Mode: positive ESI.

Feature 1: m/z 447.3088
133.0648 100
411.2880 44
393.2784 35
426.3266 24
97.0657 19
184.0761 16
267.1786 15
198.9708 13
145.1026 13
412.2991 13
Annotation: Neutral losses: 2 H2O to 411.2880, 3 H2O to 393.2784. C27H43O5+; most likely C27H42O5 as [M+H]+. No structure assigned. This scan alone may not settle the call. Retention 4.7 min.
Ranked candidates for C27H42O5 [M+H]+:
- O=C(O)CCCCCCCCCCCCCCCCC(=O)OCC=Cc1ccc(O)cc1 (in silico) 0.11
- other 0.89

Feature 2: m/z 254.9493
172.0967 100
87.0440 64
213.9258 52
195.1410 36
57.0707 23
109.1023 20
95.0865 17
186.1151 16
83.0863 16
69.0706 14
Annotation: Likely inorganic or metal-containing ion. This scan alone may not settle the call. Retention 4.7 min.

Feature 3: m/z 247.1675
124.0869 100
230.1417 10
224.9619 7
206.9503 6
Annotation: Tentative composition C12H19N6+. This scan alone may not settle the call. Retention 4.7 min.

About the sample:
Organism or sample type: Homo sapiens
Instrument: Q Exactive
Preparation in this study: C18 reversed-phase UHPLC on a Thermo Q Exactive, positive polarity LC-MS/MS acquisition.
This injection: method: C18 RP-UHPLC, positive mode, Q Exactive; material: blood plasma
Project: ONR HumanStudy
Tags: Sleep
Accession: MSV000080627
